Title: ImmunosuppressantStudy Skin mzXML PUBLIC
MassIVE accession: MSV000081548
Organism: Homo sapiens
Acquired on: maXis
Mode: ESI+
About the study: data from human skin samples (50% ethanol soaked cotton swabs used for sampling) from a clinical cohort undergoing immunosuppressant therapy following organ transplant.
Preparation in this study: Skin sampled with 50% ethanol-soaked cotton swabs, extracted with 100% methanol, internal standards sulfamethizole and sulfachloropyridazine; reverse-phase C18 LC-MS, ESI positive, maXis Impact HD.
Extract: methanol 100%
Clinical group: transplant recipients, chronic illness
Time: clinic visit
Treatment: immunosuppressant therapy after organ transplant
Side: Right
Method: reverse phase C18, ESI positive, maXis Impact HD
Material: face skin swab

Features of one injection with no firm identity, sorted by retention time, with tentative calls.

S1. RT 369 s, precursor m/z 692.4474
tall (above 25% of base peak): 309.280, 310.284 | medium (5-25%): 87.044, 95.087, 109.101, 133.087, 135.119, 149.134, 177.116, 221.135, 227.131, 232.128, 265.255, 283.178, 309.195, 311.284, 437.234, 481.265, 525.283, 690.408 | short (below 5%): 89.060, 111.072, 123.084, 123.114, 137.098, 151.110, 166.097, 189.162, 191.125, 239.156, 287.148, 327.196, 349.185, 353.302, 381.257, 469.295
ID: Small ions: 133.087 C6H13O3+, 109.101 C8H13+, 95.087 C7H11+, 87.044 C4H7O2+.

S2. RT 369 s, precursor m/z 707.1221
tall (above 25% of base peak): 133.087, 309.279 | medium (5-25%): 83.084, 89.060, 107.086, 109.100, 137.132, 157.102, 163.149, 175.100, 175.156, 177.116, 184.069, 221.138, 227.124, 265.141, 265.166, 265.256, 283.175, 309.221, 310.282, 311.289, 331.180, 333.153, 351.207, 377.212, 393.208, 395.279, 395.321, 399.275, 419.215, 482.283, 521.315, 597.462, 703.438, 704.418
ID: Small ions: 163.149 C12H19+, 137.132 C10H17+, 133.087 C6H13O3+, 109.100 C8H13+, 107.086 C8H11+, 89.060 C4H9O2+.

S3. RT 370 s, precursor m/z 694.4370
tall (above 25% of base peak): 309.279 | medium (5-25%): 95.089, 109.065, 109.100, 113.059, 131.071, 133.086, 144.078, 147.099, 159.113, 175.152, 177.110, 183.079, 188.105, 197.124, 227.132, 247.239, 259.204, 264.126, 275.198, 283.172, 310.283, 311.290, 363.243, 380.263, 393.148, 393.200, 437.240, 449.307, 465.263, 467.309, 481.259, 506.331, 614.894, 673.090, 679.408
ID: Small ions: 131.071 C6H11O3+, 109.065 C7H9O+.

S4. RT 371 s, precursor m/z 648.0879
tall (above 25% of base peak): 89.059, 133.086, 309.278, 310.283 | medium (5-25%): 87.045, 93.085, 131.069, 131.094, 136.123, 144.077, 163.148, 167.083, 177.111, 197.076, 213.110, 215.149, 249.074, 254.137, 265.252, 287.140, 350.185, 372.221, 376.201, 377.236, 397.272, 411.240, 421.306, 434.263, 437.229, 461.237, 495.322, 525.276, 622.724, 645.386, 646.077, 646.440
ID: Small ions: 163.148 C12H19+, 133.086 C6H13O3+, 89.059 C4H9O2+.

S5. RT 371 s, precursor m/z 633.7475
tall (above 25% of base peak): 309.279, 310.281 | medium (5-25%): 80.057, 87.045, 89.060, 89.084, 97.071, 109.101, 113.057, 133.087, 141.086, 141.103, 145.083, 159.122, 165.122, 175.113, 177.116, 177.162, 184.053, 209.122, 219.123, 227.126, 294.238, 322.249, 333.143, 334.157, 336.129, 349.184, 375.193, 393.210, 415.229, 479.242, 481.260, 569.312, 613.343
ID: Small ions: 141.103 C7H13N2O+, 109.101 C8H13+, 89.060 C4H9O2+, 87.045 C4H7O2+.

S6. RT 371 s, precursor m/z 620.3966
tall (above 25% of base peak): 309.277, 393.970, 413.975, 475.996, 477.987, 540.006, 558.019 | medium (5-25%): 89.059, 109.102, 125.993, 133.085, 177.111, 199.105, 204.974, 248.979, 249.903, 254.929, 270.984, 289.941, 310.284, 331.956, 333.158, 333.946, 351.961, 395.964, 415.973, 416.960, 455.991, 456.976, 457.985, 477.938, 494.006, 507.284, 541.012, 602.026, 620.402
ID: Small ions: 109.102 C8H13+, 89.059 C4H9O2+.

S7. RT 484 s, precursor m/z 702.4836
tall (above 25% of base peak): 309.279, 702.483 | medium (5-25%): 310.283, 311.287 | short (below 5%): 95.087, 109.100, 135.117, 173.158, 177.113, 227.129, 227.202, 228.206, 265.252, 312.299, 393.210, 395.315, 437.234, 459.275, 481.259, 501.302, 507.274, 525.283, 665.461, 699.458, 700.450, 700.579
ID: Tentative composition C36H70NaO11+. What was isolated is the M+1 isotope of that ion. (p = 0.56)

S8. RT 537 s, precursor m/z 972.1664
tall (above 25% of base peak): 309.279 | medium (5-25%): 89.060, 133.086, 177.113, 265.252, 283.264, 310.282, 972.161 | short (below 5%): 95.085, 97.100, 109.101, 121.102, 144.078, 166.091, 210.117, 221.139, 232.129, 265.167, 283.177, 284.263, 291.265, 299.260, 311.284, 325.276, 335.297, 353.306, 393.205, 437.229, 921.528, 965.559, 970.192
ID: Small ions: 133.086 C6H13O3+, 89.060 C4H9O2+.

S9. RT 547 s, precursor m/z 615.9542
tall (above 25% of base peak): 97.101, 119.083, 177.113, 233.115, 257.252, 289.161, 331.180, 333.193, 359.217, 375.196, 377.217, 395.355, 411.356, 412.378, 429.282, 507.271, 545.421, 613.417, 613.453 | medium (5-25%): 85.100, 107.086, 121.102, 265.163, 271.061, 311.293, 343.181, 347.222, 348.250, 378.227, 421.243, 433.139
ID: Small ions: 121.102 C9H13+, 107.086 C8H11+, 97.101 C7H13+.

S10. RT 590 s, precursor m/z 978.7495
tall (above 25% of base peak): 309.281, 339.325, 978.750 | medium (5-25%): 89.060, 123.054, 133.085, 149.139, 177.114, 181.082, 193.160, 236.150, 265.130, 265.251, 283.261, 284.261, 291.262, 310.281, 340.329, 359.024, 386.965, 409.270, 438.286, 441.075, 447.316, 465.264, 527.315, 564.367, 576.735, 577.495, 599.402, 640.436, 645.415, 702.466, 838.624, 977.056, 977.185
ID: Small ions: 149.139 C5H17N4O+, 89.060 C4H9O2+.
